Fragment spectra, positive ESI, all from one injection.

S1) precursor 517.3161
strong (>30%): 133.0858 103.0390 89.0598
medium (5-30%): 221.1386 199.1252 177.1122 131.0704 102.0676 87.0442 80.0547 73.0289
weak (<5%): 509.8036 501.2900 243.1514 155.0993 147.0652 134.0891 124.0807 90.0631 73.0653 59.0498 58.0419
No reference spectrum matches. Formula: undetermined. Low-mass fragments fit 103.0390 C4H7O3+, 89.0598 C4H9O2+, 87.0442 C4H7O2+. Possible markers: 89.0598 (polyethylene glycol unit). The spectrum may be mixed. It comes off at 8.7 min. Collision energy 30.

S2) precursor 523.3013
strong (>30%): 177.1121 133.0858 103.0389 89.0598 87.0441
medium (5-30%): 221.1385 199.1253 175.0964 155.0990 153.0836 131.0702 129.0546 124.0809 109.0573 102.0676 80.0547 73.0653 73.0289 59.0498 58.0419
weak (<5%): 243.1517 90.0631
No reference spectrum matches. Formula: undetermined. Low-mass fragments fit 103.0389 C4H7O3+, 89.0598 C4H9O2+, 87.0441 C4H7O2+. Possible markers: 89.0598 (polyethylene glycol unit). The spectrum may be mixed. It comes off at 8.8 min. Collision energy 30.

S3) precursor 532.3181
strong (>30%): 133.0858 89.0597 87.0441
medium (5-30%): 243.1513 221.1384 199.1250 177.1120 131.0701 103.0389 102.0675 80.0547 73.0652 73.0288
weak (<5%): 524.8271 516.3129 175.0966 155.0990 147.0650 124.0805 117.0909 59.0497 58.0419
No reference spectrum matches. Formula: undetermined. Low-mass fragments fit 103.0389 C4H7O3+, 89.0597 C4H9O2+, 87.0441 C4H7O2+. Possible markers: 89.0597 (polyethylene glycol unit). The spectrum may be mixed. It comes off at 8.8 min. Collision energy 30.

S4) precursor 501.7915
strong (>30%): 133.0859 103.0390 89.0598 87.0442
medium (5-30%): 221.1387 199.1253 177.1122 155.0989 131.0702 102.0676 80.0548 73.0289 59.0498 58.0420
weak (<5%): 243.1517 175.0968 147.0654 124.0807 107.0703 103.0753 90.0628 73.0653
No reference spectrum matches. Formula: undetermined. Low-mass fragments fit 103.0390 C4H7O3+, 89.0598 C4H9O2+, 87.0442 C4H7O2+. Possible markers: 89.0598 (polyethylene glycol unit). The spectrum may be mixed. It comes off at 8.7 min. Collision energy 30.

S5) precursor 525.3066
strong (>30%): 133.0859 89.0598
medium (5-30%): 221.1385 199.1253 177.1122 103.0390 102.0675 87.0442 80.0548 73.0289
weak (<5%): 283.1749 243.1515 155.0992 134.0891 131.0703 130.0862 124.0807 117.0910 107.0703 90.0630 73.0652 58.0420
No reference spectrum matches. Formula: undetermined. Low-mass fragments fit 89.0598 C4H9O2+, 87.0442 C4H7O2+, 73.0289 C3H5O2+. Possible markers: 89.0598 (polyethylene glycol unit). The spectrum may be mixed. It comes off at 8.7 min. Collision energy 30.

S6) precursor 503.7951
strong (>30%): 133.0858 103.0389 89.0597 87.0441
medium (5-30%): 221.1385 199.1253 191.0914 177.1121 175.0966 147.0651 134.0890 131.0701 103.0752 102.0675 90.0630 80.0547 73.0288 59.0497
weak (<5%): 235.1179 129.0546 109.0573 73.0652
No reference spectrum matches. Formula: undetermined. Low-mass fragments fit 103.0389 C4H7O3+, 89.0597 C4H9O2+, 87.0441 C4H7O2+. Possible markers: 89.0597 (polyethylene glycol unit). The spectrum may be mixed. It comes off at 8.7 min. Collision energy 30.

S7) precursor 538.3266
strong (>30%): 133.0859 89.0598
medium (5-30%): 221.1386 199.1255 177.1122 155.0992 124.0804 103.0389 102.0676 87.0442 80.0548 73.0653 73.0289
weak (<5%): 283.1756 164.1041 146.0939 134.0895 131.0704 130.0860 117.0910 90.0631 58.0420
Reads as multiply charged ion. This ion alone may not settle the call. Confidence 0.90. It comes off at 8.8 min. Collision energy 30.

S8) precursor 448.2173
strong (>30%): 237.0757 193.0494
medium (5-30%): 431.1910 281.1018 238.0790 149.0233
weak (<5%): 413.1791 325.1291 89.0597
Assigned ions: 237.0757 C12H13O5+, 193.0494 C10H9O4+. Tentatively O=C(OCCOCCOCCO)c1ccc(C(=O)OCCOCCOCCO)cc1 or a related isomer (C20H30O10, [M+NH4]+). Confidence 0.51. It comes off at 8.7 min. Collision energy 30.
Structure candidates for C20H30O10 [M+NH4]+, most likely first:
- O=C(OCCOCCOCCO)c1ccc(C(=O)OCCOCCOCCO)cc1 0.18
- O=C(OCCOCCOCCO)c1ccccc1C(=O)OCCOCCOCCO 0.15
- none of these 0.67

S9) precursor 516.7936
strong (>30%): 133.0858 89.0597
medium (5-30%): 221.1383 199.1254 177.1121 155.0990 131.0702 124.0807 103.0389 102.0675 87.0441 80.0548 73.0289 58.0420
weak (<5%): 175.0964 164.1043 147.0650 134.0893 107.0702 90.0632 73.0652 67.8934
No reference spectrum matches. Formula: undetermined. Low-mass fragments fit 103.0389 C4H7O3+, 89.0597 C4H9O2+, 87.0441 C4H7O2+. Possible markers: 89.0597 (polyethylene glycol unit). The spectrum may be mixed. It comes off at 8.8 min. Collision energy 30.

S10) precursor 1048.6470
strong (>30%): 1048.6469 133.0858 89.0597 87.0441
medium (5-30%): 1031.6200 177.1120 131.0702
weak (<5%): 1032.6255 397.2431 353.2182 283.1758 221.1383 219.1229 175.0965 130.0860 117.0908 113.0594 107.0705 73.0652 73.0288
Fragment formulas: 89.0597 C4H9O2+, 87.0441 C4H7O2+. [M+NH4]+ of C46H94O24; best candidate, uncertain: OCCOCCOCCOCCOCCOCCOCCOCCOCCOCCOCCOCCOCCOCCOCCOCCOCCOCCOCCOCCOCCOCCOCCO. Confidence 0.65. It comes off at 8.8 min. Collision energy 30.
Structure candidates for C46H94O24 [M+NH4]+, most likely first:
- OCCOCCOCCOCCOCCOCCOCCOCCOCCOCCOCCOCCOCCOCCOCCOCCOCCOCCOCCOCCOCCOCCOCCO 0.65
- none of these 0.35

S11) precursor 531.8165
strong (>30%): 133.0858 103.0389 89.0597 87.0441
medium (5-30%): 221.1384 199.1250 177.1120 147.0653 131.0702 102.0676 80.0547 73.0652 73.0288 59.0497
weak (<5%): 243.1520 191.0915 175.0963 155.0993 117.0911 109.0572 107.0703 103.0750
Reads as multiply charged ion. This ion alone may not settle the call. Confidence 0.90. The spectrum may be mixed. It comes off at 8.8 min. Collision energy 30.

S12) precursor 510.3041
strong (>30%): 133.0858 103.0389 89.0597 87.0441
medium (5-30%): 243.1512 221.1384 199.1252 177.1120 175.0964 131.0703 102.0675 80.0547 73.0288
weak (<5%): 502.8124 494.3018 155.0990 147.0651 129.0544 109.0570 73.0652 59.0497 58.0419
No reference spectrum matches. Formula: undetermined. Low-mass fragments fit 103.0389 C4H7O3+, 89.0597 C4H9O2+, 87.0441 C4H7O2+. Possible markers: 89.0597 (polyethylene glycol unit). The spectrum may be mixed. It comes off at 8.7 min. Collision energy 30.

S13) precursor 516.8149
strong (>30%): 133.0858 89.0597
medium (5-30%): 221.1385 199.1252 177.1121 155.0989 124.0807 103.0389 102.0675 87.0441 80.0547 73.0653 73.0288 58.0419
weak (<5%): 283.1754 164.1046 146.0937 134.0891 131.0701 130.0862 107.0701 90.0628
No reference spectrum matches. Formula: undetermined. Low-mass fragments fit 89.0597 C4H9O2+, 87.0441 C4H7O2+, 73.0288 C3H5O2+. Possible markers: 89.0597 (polyethylene glycol unit). The spectrum may be mixed. It comes off at 8.7 min. Collision energy 30.

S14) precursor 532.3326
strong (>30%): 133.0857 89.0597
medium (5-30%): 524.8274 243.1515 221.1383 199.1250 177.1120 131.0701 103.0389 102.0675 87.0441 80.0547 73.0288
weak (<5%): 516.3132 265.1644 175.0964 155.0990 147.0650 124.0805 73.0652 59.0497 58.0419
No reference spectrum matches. Formula: undetermined. Low-mass fragments fit 103.0389 C4H7O3+, 89.0597 C4H9O2+, 87.0441 C4H7O2+. Possible markers: 89.0597 (polyethylene glycol unit). The spectrum may be mixed. It comes off at 8.8 min. Collision energy 30.

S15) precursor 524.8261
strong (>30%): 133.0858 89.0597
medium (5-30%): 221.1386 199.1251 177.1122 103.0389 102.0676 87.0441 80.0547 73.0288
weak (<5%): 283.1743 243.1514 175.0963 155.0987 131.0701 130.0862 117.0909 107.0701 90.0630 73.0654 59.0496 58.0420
Reads as multiply charged ion. This ion alone may not settle the call. Confidence 0.90. The spectrum may be mixed. It comes off at 8.7 min. Collision energy 30.

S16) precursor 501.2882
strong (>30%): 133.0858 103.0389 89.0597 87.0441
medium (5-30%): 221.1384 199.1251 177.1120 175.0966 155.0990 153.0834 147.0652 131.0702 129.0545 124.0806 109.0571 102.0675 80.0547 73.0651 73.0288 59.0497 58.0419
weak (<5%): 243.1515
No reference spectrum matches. Formula: undetermined. Low-mass fragments fit 103.0389 C4H7O3+, 89.0597 C4H9O2+, 87.0441 C4H7O2+. Possible markers: 89.0597 (polyethylene glycol unit). The spectrum may be mixed. It comes off at 8.7 min. Collision energy 30.

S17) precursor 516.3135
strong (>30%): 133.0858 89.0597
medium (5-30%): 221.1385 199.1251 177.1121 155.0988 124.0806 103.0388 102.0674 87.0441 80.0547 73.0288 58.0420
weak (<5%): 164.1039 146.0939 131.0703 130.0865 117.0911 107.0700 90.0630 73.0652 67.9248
Reads as multiply charged ion. This ion alone may not settle the call. Confidence 0.90. It comes off at 8.7 min. Collision energy 30.

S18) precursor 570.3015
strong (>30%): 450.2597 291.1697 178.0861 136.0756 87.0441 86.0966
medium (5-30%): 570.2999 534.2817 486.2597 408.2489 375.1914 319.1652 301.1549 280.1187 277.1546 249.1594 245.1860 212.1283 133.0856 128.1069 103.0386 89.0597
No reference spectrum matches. Candidate ion formulas, none certain: C27H44N3O10+, score 0.30. Neutral losses: C6H10O5 to 408.2489. Low-mass fragments fit 136.0756 C8H10NO+, 87.0441 C4H7O2+, 86.0966 C5H12N+. Possible markers: 136.0756 (tyrosine immonium), 86.0966 (leucine or isoleucine immonium). It comes off at 8.7 min. Collision energy 30.

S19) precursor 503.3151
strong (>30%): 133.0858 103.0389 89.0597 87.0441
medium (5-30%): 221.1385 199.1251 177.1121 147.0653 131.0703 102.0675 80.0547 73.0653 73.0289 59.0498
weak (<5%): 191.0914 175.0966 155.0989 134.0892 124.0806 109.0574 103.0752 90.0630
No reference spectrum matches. Candidate ion formulas, none certain: C26H48O7P+, score 0.09. Low-mass fragments fit 103.0389 C4H7O3+, 89.0597 C4H9O2+, 87.0441 C4H7O2+. Possible markers: 89.0597 (polyethylene glycol unit). The spectrum may be mixed. It comes off at 8.7 min. Collision energy 30.

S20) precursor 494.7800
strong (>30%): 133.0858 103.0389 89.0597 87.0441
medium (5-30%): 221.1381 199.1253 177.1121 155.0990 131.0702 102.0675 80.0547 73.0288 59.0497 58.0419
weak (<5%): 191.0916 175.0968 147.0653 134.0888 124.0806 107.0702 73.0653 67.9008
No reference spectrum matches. Formula: undetermined. Low-mass fragments fit 103.0389 C4H7O3+, 89.0597 C4H9O2+, 87.0441 C4H7O2+. Possible markers: 89.0597 (polyethylene glycol unit). The spectrum may be mixed. It comes off at 8.7 min. Collision energy 30.

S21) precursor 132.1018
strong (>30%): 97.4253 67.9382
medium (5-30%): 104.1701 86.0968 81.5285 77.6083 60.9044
Composition C6H14NO2+; not identified further. Much of the strong signal is not assigned to this ion. It comes off at 8.7 min. Collision energy 30.

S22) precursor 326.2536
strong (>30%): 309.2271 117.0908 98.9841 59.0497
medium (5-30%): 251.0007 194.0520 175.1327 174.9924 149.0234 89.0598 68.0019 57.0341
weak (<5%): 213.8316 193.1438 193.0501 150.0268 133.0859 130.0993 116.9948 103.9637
Assigned ions: 309.2271 C15H33O6+, 117.0908 C6H13O2+, 89.0598 C4H9O2+, 59.0497 C3H7O+. Tentatively PPG (5), CC(O)COC(C)COC(C)COC(C)COC(C)CO or a related isomer (C15H32O6, [M+NH4]+). Confidence 0.69. It comes off at 8.7 min. Collision energy 30.
Structure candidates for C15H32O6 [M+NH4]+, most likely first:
- PPG (5), CC(O)COC(C)COC(C)COC(C)COC(C)CO 0.39
- OCCCOCCCOCCCOCCCOCCCO 0.22
- none of these 0.39

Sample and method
MS platform: Thermo Scientific Q Exactive Plus
Accession: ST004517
